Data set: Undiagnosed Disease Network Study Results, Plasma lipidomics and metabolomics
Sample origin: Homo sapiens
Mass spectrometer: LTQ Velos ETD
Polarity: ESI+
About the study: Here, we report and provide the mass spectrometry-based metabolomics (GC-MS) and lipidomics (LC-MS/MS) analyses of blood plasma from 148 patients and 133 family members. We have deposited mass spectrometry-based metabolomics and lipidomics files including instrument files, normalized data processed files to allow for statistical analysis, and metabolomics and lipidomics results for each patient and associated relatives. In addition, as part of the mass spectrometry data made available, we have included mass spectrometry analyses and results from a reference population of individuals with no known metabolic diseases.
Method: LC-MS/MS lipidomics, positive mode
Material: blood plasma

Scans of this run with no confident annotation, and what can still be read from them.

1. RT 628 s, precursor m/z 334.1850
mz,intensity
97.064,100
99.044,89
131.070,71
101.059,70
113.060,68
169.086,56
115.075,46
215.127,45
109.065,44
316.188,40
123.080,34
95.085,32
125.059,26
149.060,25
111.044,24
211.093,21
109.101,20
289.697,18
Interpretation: Best ion formula, uncertain: C15H28NO7+. This spectrum alone may not be enough to confirm it.
Annotated peaks: 215.127 C11H19O4+; 169.086 C9H13O3+; 149.060 C9H9O2+; 131.070 C6H11O3+; 125.059 C7H9O2+; 123.080 C8H11O+; 115.075 C6H11O2+; 113.060 C6H9O2+; 111.044 C6H7O2+; 109.101 C8H13+; 109.065 C7H9O+; 101.059 C5H9O2+; 99.044 C5H7O2+; 97.064 C6H9O+; 95.085 C7H11+

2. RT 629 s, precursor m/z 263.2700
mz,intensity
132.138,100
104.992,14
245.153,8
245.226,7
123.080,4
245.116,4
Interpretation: Best ion formula, uncertain: C14H35N2O2+.
Annotated peaks: 132.138 C7H18NO+

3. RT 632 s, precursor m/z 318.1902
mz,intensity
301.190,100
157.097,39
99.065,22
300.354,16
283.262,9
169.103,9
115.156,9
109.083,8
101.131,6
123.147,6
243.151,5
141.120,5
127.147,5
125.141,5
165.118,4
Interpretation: Composition C15H28NO6+; not identified further. This scan alone may not settle the call.

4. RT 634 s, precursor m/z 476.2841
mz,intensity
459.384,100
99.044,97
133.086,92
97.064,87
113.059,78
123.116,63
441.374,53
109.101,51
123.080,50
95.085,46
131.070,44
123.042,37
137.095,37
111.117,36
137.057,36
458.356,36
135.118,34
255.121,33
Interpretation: By mass alone: 133.086 C6H13O3+, 131.070 C6H11O3+, 123.116 C9H15+, 113.059 C6H9O2+, 111.117 C8H15+, 109.101 C8H13+, 99.044 C5H7O2+, 95.085 C7H11+. Often a marker: 133.086 (polyethylene glycol unit); isomers are possible.

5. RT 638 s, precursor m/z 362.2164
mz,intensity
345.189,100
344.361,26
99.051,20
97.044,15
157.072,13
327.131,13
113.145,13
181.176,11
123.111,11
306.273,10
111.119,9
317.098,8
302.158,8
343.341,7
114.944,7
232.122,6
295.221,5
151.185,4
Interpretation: Composition C17H32NO7+; not identified further. This scan alone may not settle the call.

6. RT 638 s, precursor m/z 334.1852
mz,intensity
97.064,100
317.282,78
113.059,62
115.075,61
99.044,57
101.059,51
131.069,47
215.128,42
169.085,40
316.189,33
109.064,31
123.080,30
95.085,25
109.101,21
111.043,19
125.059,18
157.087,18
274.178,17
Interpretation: Best ion formula, uncertain: C15H28NO7+. This spectrum alone may not be enough to confirm it.
Annotated peaks: 215.128 C11H19O4+; 169.085 C9H13O3+; 131.069 C6H11O3+; 125.059 C7H9O2+; 123.080 C8H11O+; 115.075 C6H11O2+; 113.059 C6H9O2+; 111.043 C6H7O2+; 109.101 C8H13+; 109.064 C7H9O+; 101.059 C5H9O2+; 99.044 C5H7O2+; 97.064 C6H9O+; 95.085 C7H11+

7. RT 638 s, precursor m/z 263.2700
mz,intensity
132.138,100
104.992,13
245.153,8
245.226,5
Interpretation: Best ion formula, uncertain: C14H35N2O2+.
Annotated peaks: 132.138 C7H18NO+

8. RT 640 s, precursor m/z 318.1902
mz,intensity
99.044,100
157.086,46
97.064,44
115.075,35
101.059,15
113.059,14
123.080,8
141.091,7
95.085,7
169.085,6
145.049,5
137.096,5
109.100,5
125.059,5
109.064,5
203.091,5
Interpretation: Ion C15H28NO6+, likely [M+NH4]+ of C15H24O6; structure open.
Candidates for C15H24O6 [M+NH4]+, with the chance of each: CC=COC1C(C2COC(C)(C)O2)OC2OC(C)(C)OC21 0.11; something else 0.89
Annotated peaks: 203.091 C9H15O5+; 169.085 C9H13O3+; 157.086 C8H13O3+; 145.049 C6H9O4+; 141.091 C8H13O2+; 137.096 C9H13O+; 125.059 C7H9O2+; 123.080 C8H11O+; 115.075 C6H11O2+; 113.059 C6H9O2+; 109.100 C8H13+; 109.064 C7H9O+; 101.059 C5H9O2+; 99.044 C5H7O2+; 97.064 C6H9O+; 95.085 C7H11+

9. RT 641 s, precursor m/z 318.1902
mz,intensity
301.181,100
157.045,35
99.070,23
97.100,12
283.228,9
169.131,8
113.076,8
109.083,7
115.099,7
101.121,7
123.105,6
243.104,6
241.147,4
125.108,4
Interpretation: Composition C15H28NO6+; not identified further. This scan alone may not settle the call. Much of the strong signal is not assigned to this ion.

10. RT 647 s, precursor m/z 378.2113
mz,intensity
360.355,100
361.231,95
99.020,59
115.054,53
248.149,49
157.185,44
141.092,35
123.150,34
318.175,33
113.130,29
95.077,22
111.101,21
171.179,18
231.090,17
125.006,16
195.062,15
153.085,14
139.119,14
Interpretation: By mass alone: 115.054 C9H7+.

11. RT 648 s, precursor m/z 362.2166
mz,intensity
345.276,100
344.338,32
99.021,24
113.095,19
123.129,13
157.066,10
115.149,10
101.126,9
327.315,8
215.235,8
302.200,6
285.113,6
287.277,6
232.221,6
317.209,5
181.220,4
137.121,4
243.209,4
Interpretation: Best ion formula, uncertain: C17H32NO7+. This scan alone may not settle the call.

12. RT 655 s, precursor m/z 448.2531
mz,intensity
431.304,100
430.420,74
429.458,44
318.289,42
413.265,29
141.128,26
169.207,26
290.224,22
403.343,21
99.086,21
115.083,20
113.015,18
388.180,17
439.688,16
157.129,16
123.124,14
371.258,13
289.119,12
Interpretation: Unassigned.

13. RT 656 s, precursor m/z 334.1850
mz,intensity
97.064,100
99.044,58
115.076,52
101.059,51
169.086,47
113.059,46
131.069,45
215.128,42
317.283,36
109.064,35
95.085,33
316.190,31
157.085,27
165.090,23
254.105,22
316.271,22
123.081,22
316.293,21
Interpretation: Best ion formula, uncertain: C15H28NO7+. This spectrum alone may not be enough to confirm it.
Annotated peaks: 215.128 C11H19O4+; 169.086 C9H13O3+; 165.090 C10H13O2+; 157.085 C8H13O3+; 131.069 C6H11O3+; 123.081 C8H11O+; 115.076 C6H11O2+; 113.059 C6H9O2+; 109.064 C7H9O+; 101.059 C5H9O2+; 99.044 C5H7O2+; 97.064 C6H9O+; 95.085 C7H11+

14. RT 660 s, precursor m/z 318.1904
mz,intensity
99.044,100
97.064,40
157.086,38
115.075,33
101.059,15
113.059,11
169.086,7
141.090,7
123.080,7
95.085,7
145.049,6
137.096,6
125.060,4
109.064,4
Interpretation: Ion C15H28NO6+, likely [M+NH4]+ of C15H24O6; structure open.
Candidates for C15H24O6 [M+NH4]+, with the chance of each: CC=COC1C(C2COC(C)(C)O2)OC2OC(C)(C)OC21 0.11; something else 0.89
Annotated peaks: 169.086 C9H13O3+; 157.086 C8H13O3+; 145.049 C6H9O4+; 141.090 C8H13O2+; 137.096 C9H13O+; 125.060 C7H9O2+; 123.080 C8H11O+; 115.075 C6H11O2+; 113.059 C6H9O2+; 109.064 C7H9O+; 101.059 C5H9O2+; 99.044 C5H7O2+; 97.064 C6H9O+; 95.085 C7H11+

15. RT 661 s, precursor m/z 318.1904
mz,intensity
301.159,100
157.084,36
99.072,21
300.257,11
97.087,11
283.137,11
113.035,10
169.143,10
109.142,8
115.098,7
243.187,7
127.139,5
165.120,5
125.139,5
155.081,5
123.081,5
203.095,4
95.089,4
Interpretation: Best ion formula, uncertain: C15H28NO6+. This scan alone may not settle the call. Much of the strong signal is not assigned to this ion.

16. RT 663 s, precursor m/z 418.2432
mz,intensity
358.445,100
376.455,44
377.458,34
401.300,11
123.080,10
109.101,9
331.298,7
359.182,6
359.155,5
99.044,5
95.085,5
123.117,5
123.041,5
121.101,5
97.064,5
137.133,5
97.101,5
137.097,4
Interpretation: By mass alone: 123.117 C9H15+, 123.080 C8H11O+, 109.101 C8H13+, 99.044 C5H7O2+, 95.085 C7H11+.

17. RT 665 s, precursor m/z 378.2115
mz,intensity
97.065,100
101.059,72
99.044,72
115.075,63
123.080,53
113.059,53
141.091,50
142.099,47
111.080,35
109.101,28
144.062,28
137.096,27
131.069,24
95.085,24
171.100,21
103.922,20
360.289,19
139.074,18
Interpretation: By mass alone: 141.091 C8H13O2+, 137.096 C9H13O+, 123.080 C8H11O+, 115.075 C6H11O2+, 113.059 C6H9O2+, 109.101 C8H13+, 99.044 C5H7O2+, 97.065 C6H9O+, 95.085 C7H11+.

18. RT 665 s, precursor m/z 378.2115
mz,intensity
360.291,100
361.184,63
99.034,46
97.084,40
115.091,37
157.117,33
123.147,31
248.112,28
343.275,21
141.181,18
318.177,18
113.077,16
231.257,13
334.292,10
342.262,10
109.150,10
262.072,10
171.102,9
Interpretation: Mass differences fit NH3 to 361.184. By mass alone: 171.102 C9H15O3+.

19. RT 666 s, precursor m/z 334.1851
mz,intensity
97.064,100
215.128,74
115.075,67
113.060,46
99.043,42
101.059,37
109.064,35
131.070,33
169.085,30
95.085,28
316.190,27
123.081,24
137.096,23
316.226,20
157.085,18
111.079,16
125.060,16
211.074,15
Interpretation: Best ion formula, uncertain: C15H28NO7+. This spectrum alone may not be enough to confirm it.
Annotated peaks: 215.128 C11H19O4+; 169.085 C9H13O3+; 157.085 C8H13O3+; 137.096 C9H13O+; 131.070 C6H11O3+; 125.060 C7H9O2+; 123.081 C8H11O+; 115.075 C6H11O2+; 113.060 C6H9O2+; 109.064 C7H9O+; 101.059 C5H9O2+; 99.043 C5H7O2+; 97.064 C6H9O+; 95.085 C7H11+

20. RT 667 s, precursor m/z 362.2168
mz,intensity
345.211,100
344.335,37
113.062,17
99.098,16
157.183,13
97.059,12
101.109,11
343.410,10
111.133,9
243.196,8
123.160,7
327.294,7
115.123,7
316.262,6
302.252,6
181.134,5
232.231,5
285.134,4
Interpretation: Composition C17H32NO7+; not identified further. This scan alone may not settle the call.

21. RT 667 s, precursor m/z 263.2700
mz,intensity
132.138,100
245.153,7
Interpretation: Best ion formula, uncertain: C14H35N2O2+.
Annotated peaks: 132.138 C7H18NO+

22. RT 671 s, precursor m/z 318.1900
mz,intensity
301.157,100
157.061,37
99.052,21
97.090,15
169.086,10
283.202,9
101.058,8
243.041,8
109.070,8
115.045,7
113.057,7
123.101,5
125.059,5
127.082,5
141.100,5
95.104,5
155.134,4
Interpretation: Best ion formula, uncertain: C15H28NO6+. This scan alone may not settle the call. Much of the strong signal is not assigned to this ion.

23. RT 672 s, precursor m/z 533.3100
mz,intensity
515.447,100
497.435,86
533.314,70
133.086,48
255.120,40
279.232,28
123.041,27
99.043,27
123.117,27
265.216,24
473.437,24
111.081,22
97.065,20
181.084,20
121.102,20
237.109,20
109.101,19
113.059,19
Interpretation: By mass alone: 133.086 C6H13O3+, 123.117 C9H15+, 113.059 C6H9O2+, 111.081 C7H11O+, 109.101 C8H13+, 97.065 C6H9O+. Often a marker: 133.086 (polyethylene glycol unit); isomers are possible.

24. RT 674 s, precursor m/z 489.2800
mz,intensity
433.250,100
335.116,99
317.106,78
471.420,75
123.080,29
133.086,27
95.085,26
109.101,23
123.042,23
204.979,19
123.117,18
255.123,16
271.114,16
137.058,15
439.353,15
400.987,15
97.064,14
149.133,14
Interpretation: By mass alone: 133.086 C6H13O3+, 123.117 C9H15+, 123.080 C8H11O+, 109.101 C8H13+, 97.064 C6H9O+, 95.085 C7H11+. Often a marker: 133.086 (polyethylene glycol unit); isomers are possible.

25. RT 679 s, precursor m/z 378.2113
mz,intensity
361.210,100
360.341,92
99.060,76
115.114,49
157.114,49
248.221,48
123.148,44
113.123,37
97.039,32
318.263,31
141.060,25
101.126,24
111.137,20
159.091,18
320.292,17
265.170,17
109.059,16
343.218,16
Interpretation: By mass alone: 97.039 C4H5N2O+.
